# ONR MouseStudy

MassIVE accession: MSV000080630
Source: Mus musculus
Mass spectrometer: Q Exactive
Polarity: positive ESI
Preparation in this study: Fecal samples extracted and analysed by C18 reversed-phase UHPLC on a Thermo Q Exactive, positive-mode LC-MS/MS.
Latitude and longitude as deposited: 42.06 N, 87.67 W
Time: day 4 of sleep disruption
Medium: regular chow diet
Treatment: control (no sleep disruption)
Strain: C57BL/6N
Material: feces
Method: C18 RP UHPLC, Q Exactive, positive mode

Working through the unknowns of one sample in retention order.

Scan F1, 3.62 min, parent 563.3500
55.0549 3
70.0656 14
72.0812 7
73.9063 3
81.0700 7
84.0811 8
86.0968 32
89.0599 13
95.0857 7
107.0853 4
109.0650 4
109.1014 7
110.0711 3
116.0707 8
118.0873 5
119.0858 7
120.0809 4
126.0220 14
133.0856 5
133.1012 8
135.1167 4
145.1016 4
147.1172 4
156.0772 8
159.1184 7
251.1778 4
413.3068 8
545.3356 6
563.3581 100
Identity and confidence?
Small ions: 147.1172 C11H15+, 145.1016 C11H13+, 135.1167 C10H15+, 133.1012 C10H13+, 120.0809 C8H10N+, 119.0858 C9H11+, 118.0873 C5H12NO2+, 116.0707 C5H10NO2+, 109.1014 C8H13+, 107.0853 C8H11+, 95.0857 C7H11+, 89.0599 C4H9O2+, 86.0968 C5H12N+, 84.0811 C5H10N+, 81.0700 C6H9+, 72.0812 C4H10N+, 70.0656 C4H8N+, 55.0549 C4H7+. No confident formula. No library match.

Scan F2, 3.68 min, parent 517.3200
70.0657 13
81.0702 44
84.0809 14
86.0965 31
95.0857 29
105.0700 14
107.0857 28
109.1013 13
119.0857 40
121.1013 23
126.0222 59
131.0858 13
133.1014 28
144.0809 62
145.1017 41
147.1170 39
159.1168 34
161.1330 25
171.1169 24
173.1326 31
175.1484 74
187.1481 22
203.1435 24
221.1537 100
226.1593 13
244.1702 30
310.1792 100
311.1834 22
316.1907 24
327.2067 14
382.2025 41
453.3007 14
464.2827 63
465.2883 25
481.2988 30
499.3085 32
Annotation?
Mass differences fit H2O to 499.3085, 2 H2O to 481.2988. Small ions: 173.1326 C13H17+, 171.1169 C13H15+, 161.1330 C12H17+, 159.1168 C12H15+, 147.1170 C11H15+, 145.1017 C11H13+, 144.0809 C10H10N+, 133.1014 C10H13+, 131.0858 C10H11+, 121.1013 C9H13+, 119.0857 C9H11+, 109.1013 C8H13+, 107.0857 C8H11+, 105.0700 C8H9+, 95.0857 C7H11+, 86.0965 C5H12N+, 84.0809 C5H10N+, 81.0702 C6H9+, 70.0657 C4H8N+. No confident formula. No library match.

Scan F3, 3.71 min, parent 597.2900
70.0656 9 C4H8N+
81.0702 5 C6H9+
86.0966 4
93.0699 4
95.0857 5 C7H11+
107.0855 8 C8H11+
109.1012 5 C8H13+
119.0861 6 C9H11+
121.1009 10 C9H13+
126.0220 60 C2H8NO3S+
133.1016 8 C10H13+
145.1017 4 C11H13+
147.1166 9 C11H15+
149.1329 5 C11H17+
159.1167 7 C12H15+
161.1325 9 C12H17+
175.1480 4 C13H19+
185.1318 4 C14H17+
191.1425 4
199.1480 10 C15H19+
201.1638 16 C15H21+
208.0643 22 C7H14NO4S+
209.1322 9
213.1636 4 C16H21+
215.1791 16 C16H23+
225.1641 4 C17H21+
227.1441 8 C16H19O+
319.2411 13
321.2572 8
337.2528 24
339.2678 14 C24H35O+
462.2688 33
463.2712 15
464.2834 100
465.2861 38
482.2936 8 C23H48NO5S2+ loss of C3HNO4
Best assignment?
Tentatively Taurochenodeoxycholic acid 3-sulfate, CC(CCC(=O)NCCS(=O)(=O)O)C1CCC2C3C(O)CC4CC(OS(=O)(=O)O)CCC4(C)C3CCC12C or a related isomer (C26H45NO9S2, [M+NH4]+). Confidence 0.58.
Structure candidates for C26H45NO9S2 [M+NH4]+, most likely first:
  Taurochenodeoxycholic acid 3-sulfate, CC(CCC(=O)NCCS(=O)(=O)O)C1CCC2C3C(O)CC4CC(OS(=O)(=O)O)CCC4(C)C3CCC12C: 18%
  Taurochenodeoxycholic acid 7-sulfate, CC(CCC(=O)NCCS(=O)(=O)O)C1CCC2C3C(OS(=O)(=O)O)CC4CC(O)CCC4(C)C3CCC12C: 4%
  not listed: 78%

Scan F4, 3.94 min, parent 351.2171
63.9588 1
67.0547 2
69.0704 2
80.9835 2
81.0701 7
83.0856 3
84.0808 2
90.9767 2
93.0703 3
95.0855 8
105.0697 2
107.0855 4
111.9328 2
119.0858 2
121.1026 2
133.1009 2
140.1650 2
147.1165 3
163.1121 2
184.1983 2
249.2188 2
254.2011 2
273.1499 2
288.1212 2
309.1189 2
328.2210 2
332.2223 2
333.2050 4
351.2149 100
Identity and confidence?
Small ions: 147.1165 C11H15+, 133.1009 C10H13+, 119.0858 C9H11+, 107.0855 C8H11+, 105.0697 C8H9+, 95.0855 C7H11+, 93.0703 C7H9+, 84.0808 C5H10N+, 83.0856 C6H11+, 81.0701 C6H9+, 69.0704 C5H9+, 67.0547 C5H7+. No confident formula. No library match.

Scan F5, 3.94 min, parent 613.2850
70.0657 3
81.0702 3
86.0966 6 C5H12N+
105.0701 2
107.0855 3
109.1015 4
121.1015 3
126.0220 40 C2H8NO3S+
131.0860 2
133.1013 2
140.0684 4
147.1171 3
159.1168 3
161.1328 2
183.1171 2
185.1322 2
199.1483 8 C15H19+
201.1643 2
208.0636 12 C7H14NO4S+
209.1334 15
213.1641 6 C16H21+
227.1443 15 C16H19O+
227.1795 6 C17H23+
241.1956 4
319.2416 23
320.2461 4
337.2523 56
338.2566 14
462.2677 100
463.2708 33
480.2775 36 C22H42NO10+ loss of C4H7NS2
481.2822 14
498.2896 20 C23H48NO6S2+ loss of C3HNO4
499.2905 8
516.3027 3
591.2888 2
What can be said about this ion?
Tentatively 3-Sulfocholyltaurine, CC(CCC(=O)NCCS(=O)(=O)O)C1CCC2C3C(O)CC4CC(OS(=O)(=O)O)CCC4(C)C3CC(O)C12C or a related isomer (C26H45NO10S2, [M+NH4]+). Confidence 0.52.
Structure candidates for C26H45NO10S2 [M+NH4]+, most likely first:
  3-Sulfocholyltaurine, CC(CCC(=O)NCCS(=O)(=O)O)C1CCC2C3C(O)CC4CC(OS(=O)(=O)O)CCC4(C)C3CC(O)C12C: 28%
  CC(CCC(=O)NCCS(=O)(=O)O)C1CCC2C3C(OS(=O)(=O)O)CC4CC(O)CCC4(C)C3CC(O)C12C: 14%
  CC(CCC(=O)NCCS(=O)(=O)O)C1CCC2C3C(O)CC4CC(O)CCC4(C)C3CC(OS(=O)(=O)O)C12C (in silico): 3%
  not listed: 55%

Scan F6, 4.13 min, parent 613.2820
79.0547 3
81.0700 7 C6H9+
95.0856 9 C7H11+
107.0856 4
109.1013 4 C8H13+
121.1009 7 C9H13+
126.0221 43 C2H8NO3S+
131.0852 3
133.1008 8 C10H13+
135.1169 3
140.0683 14
145.1008 3
147.1166 3
159.1167 6 C12H15+
161.1322 3
171.1166 2
173.1326 3
185.1324 4
199.1484 8 C15H19+
208.0640 15 C7H14NO4S+
209.1334 15
213.1644 9 C16H21+
227.1430 19 C16H19O+
227.1801 4 C17H23+
295.2064 3
319.2414 21
320.2453 3
337.2521 46
338.2557 11
462.2676 100
463.2709 29
480.2776 35 C22H42NO10+ loss of C4H7NS2
481.2814 12
498.2914 14 C23H48NO6S2+ loss of C3HNO4
499.2858 7
516.2961 8
Identity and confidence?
Tentatively 3-Sulfocholyltaurine, CC(CCC(=O)NCCS(=O)(=O)O)C1CCC2C3C(O)CC4CC(OS(=O)(=O)O)CCC4(C)C3CC(O)C12C or a related isomer (C26H45NO10S2, [M+NH4]+). Confidence 0.52.
Structure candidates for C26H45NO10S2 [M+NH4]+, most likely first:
  3-Sulfocholyltaurine, CC(CCC(=O)NCCS(=O)(=O)O)C1CCC2C3C(O)CC4CC(OS(=O)(=O)O)CCC4(C)C3CC(O)C12C: 28%
  CC(CCC(=O)NCCS(=O)(=O)O)C1CCC2C3C(OS(=O)(=O)O)CC4CC(O)CCC4(C)C3CC(O)C12C: 14%
  CC(CCC(=O)NCCS(=O)(=O)O)C1CCC2C3C(O)CC4CC(O)CCC4(C)C3CC(OS(=O)(=O)O)C12C (in silico): 3%
  not listed: 55%

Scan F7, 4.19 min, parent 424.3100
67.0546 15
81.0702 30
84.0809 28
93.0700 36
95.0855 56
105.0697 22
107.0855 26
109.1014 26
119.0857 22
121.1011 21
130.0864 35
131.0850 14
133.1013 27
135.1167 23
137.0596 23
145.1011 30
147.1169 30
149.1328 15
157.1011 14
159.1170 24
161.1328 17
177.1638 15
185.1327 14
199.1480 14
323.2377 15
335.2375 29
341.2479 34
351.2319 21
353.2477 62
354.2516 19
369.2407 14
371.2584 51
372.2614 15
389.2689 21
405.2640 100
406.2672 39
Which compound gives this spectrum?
Small ions: 161.1328 C12H17+, 159.1170 C12H15+, 157.1011 C12H13+, 149.1328 C11H17+, 147.1169 C11H15+, 145.1011 C11H13+, 135.1167 C10H15+, 133.1013 C10H13+, 131.0850 C10H11+, 121.1011 C9H13+, 119.0857 C9H11+, 109.1014 C8H13+, 107.0855 C8H11+, 105.0697 C8H9+, 95.0855 C7H11+, 93.0700 C7H9+, 84.0809 C5H10N+, 81.0702 C6H9+, 67.0546 C5H7+. No confident formula. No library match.

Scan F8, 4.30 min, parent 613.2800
81.0702 4
85.0653 4
93.0701 4
95.0855 10 C7H11+
107.0857 4 C8H11+
120.0802 3
121.1007 3
126.0220 41 C2H8NO3S+
131.0855 3
133.1013 5 C10H13+
140.0684 12
157.1010 3
159.1170 4 C12H15+
162.0555 16 C9H8NO2+
164.0696 3
175.1480 3
199.1484 11 C15H19+
208.0631 24 C7H14NO4S+
209.1328 11
227.1434 17 C16H19O+
241.1946 4
281.1274 5 C17H17N2O2+
319.2421 25
320.2464 5
337.2528 45
338.2576 14
462.2673 100 C22H40NO9+ loss of C4H9NOS2
463.2708 35
480.2771 34
481.2810 4
498.2891 14 C23H48NO6S2+ loss of C3HNO4
516.3042 3
527.3054 10
545.3156 9
567.5895 3
591.3270 3
Best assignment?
Tentatively 3-Sulfocholyltaurine, CC(CCC(=O)NCCS(=O)(=O)O)C1CCC2C3C(O)CC4CC(OS(=O)(=O)O)CCC4(C)C3CC(O)C12C or a related isomer (C26H45NO10S2, [M+NH4]+). Confidence 0.52.
Structure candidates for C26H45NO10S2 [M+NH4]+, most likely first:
  3-Sulfocholyltaurine, CC(CCC(=O)NCCS(=O)(=O)O)C1CCC2C3C(O)CC4CC(OS(=O)(=O)O)CCC4(C)C3CC(O)C12C: 28%
  CC(CCC(=O)NCCS(=O)(=O)O)C1CCC2C3C(OS(=O)(=O)O)CC4CC(O)CCC4(C)C3CC(O)C12C: 14%
  CC(CCC(=O)NCCS(=O)(=O)O)C1CCC2C3C(O)CC4CC(O)CCC4(C)C3CC(OS(=O)(=O)O)C12C (in silico): 3%
  not listed: 55%

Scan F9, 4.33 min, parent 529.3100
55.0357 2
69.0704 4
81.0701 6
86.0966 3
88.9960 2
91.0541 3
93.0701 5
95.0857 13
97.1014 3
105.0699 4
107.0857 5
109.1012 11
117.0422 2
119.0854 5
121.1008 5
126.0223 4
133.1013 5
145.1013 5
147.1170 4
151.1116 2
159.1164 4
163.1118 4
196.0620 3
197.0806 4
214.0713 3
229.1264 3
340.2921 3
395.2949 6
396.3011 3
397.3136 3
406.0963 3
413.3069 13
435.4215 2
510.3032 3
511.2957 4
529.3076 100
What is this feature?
Small ions: 159.1164 C12H15+, 147.1170 C11H15+, 145.1013 C11H13+, 133.1013 C10H13+, 121.1008 C9H13+, 119.0854 C9H11+, 109.1012 C8H13+, 107.0857 C8H11+, 105.0699 C8H9+, 97.1014 C7H13+, 95.0857 C7H11+, 93.0701 C7H9+, 91.0541 C7H7+, 86.0966 C5H12N+, 81.0701 C6H9+, 69.0704 C5H9+. Candidate ion formulas, none certain: C30H45N2O4S+, score 0.40. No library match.

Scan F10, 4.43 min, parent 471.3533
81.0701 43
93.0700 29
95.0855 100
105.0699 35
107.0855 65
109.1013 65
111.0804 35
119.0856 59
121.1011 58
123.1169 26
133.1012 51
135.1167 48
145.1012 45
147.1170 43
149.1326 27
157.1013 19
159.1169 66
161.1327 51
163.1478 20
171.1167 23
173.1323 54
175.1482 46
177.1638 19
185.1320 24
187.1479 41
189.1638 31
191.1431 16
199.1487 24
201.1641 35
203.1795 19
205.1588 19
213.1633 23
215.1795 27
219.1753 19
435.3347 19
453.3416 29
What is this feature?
Mass differences fit H2O to 453.3416, 2 H2O to 435.3347. Small ions: 173.1323 C13H17+, 171.1167 C13H15+, 163.1478 C12H19+, 161.1327 C12H17+, 159.1169 C12H15+, 157.1013 C12H13+, 149.1326 C11H17+, 147.1170 C11H15+, 145.1012 C11H13+, 135.1167 C10H15+, 133.1012 C10H13+, 123.1169 C9H15+, 121.1011 C9H13+, 119.0856 C9H11+, 109.1013 C8H13+, 107.0855 C8H11+, 105.0699 C8H9+, 95.0855 C7H11+, 93.0700 C7H9+, 81.0701 C6H9+. Candidate ion formulas, none certain: C24H47N4O5+, score 0.37. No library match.

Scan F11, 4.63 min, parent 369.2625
60.0811 2
67.0546 3 C5H7+
69.0702 2 C5H9+
79.0544 2 C6H7+
81.0699 6 C6H9+
83.0856 2 C6H11+
85.0285 25 C4H5O2+
93.0695 3 C7H9+
95.0855 7 C7H11+
109.1012 6 C8H13+
119.0855 3 C9H11+
120.8944 1
121.1009 2 C9H13+
123.1171 3 C9H15+
124.0869 4
133.1009 3 C10H13+
135.1173 2 C10H15+
145.1013 2 C11H13+
147.1167 2 C11H15+
159.1175 2 C12H15+
169.1597 2 C11H21O+
198.0269 2
255.9475 2
310.2714 3
324.2896 18
352.2541 2
369.2610 100 C19H38NaO5+ precursor
What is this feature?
Ion formula probably C19H38NaO5+. Confidence 0.54.

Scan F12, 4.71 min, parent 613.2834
59.0496 30 C3H7O+
70.0655 4
81.0703 8 C6H9+
93.0704 4 C7H9+
95.0858 5 C7H11+
107.0857 7 C8H11+
115.0752 5 C6H11O2+
117.0910 14 C6H13O2+
121.1012 8 C9H13+
126.0220 39 C2H8NO3S+
131.0857 4 C10H11+
135.1168 5 C10H15+
140.0683 7
145.1017 4 C11H13+
157.1020 4
161.1333 5 C12H17+
163.1126 4 C11H15O+
185.1331 6 C14H17+
203.1444 5 C14H19O+
208.0634 16 C7H14NO4S+
209.1333 7
213.1636 7 C16H21+
226.0869 4 C14H12NO2+
227.1808 4 C17H23+
309.2569 4
319.2425 24
320.2427 4
337.2519 39
338.2567 14
462.2670 100 C22H40NO9+ loss of C4H9NOS2
462.3268 5 C24H48NO5S+ loss of C2HNO5S
463.2726 34
480.2776 32 C22H42NO10+ loss of C4H7NS2
481.2849 5 C23H45O8S+ loss of C3H4N2O2S
498.2872 18
589.3146 4
Identity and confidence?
Tentatively 3-Sulfocholyltaurine, CC(CCC(=O)NCCS(=O)(=O)O)C1CCC2C3C(O)CC4CC(OS(=O)(=O)O)CCC4(C)C3CC(O)C12C or a related isomer (C26H45NO10S2, [M+NH4]+). Confidence 0.52.
Structure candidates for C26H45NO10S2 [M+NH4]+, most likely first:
  3-Sulfocholyltaurine, CC(CCC(=O)NCCS(=O)(=O)O)C1CCC2C3C(O)CC4CC(OS(=O)(=O)O)CCC4(C)C3CC(O)C12C: 28%
  CC(CCC(=O)NCCS(=O)(=O)O)C1CCC2C3C(OS(=O)(=O)O)CC4CC(O)CCC4(C)C3CC(O)C12C: 14%
  CC(CCC(=O)NCCS(=O)(=O)O)C1CCC2C3C(O)CC4CC(O)CCC4(C)C3CC(OS(=O)(=O)O)C12C (in silico): 3%
  not listed: 55%

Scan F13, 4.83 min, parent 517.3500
59.0608 6
67.0546 2 C5H7+
69.0702 1 C5H9+
71.0859 2 C5H11+
81.0701 6 C6H9+
83.0493 1 C5H7O+
93.0698 4 C7H9+
95.0853 7 C7H11+
101.0711 18
102.0664 2
102.0746 1
107.0855 2 C8H11+
109.1009 4 C8H13+
119.0852 2 C9H11+
121.1010 2 C9H13+
123.1163 2 C9H15+
126.0217 5
131.0852 2 C10H11+
133.1009 2 C10H13+
135.1169 2 C10H15+
148.0033 2
149.1322 1 C11H17+
157.1009 2 C12H13+
159.1172 2 C12H15+
161.1327 1 C12H17+
163.1117 1 C11H15O+
175.1488 2 C13H19+
177.0548 4 C10H9O3+
187.1478 2 C14H19+
211.1481 1 C16H19+
220.1389 1
429.2318 3
430.2356 1
447.2422 3
465.2502 2
517.3491 100 C31H49O6+ precursor
Best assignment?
Ion formula probably C31H49O6+. A better scan would help confirm this. Confidence 0.65.

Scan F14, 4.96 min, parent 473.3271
69.0702 13 C5H9+
80.9480 100
81.0701 31 C6H9+
93.0699 16 C7H9+
95.0856 49 C7H11+
105.0697 15 C8H9+
107.0855 36 C8H11+
109.1013 33 C8H13+
111.0805 15 C7H11O+
119.0857 29 C9H11+
121.1012 52 C9H13+
123.1169 17 C9H15+
131.0856 12 C10H11+
133.1012 25 C10H13+
135.1167 30 C10H15+
145.1012 17 C11H13+
147.1168 25 C11H15+
149.1327 34 C11H17+
159.1172 23 C12H15+
161.1324 26 C12H17+
163.1481 14 C12H19+
165.0910 12 C10H13O2+
173.1329 30 C13H17+
175.1481 34 C13H19+
177.1638 75 C13H21+
178.1667 13
187.1480 23 C14H19+
189.1638 32 C14H21+
191.1427 13 C13H19O+
193.1586 17 C13H21O+
201.1640 12 C15H21+
203.1794 18 C15H23+
233.1530 11 C15H21O2+
391.2980 14 C28H39O+ loss of CH6O4
409.3108 33 C28H41O2+ loss of CH2O2 + H2O
449.2575 11
Annotation?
Ion C29H45O5+, likely [M+H]+ of C29H44O5; structure open. Confidence 0.97.

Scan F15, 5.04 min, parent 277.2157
55.0548 13 C4H7+
57.0704 62 C4H9+
67.0547 18 C5H7+
69.0703 14 C5H9+
79.0545 46 C6H7+ loss of C12H22O2
81.0701 32 C6H9+ loss of C12H20O2
83.0856 8 C6H11+ loss of C12H18O2
91.0542 13 C7H7+ loss of C11H22O2
93.0699 74 C7H9+ loss of C11H20O2
95.0855 25 C7H11+ loss of C11H18O2
97.1012 7 C7H13+ loss of C11H16O2
105.0700 11 C8H9+ loss of C10H20O2
107.0856 49 C8H11+ loss of C10H18O2
108.0888 6
109.1011 16 C8H13+ loss of C10H16O2
117.0699 6 C9H9+ loss of C9H20O2
119.0855 15 C9H11+ loss of C9H18O2
121.1012 65 C9H13+ loss of C9H16O2
131.0854 7 C10H11+ loss of C8H18O2
133.1013 19 C10H13+ loss of C8H16O2
135.1168 54 C10H15+ loss of C8H14O2
136.1198 6
137.0601 9 C8H9O2+ loss of C10H20
147.0441 74
147.1172 11 C11H15+ loss of C7H14O2
148.0473 7
149.1325 28 C11H17+ loss of C7H12O2
161.1324 7 C12H17+ loss of C6H12O2
165.0548 100
166.0581 11
203.1065 17
213.1636 8 C16H21+ loss of C2H8O2
221.1172 34
222.1217 7
259.1684 11
277.2156 54 C18H29O2+ precursor
Annotation?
Ion formula C18H29O2+; adduct and structure open. Confidence 1.00.
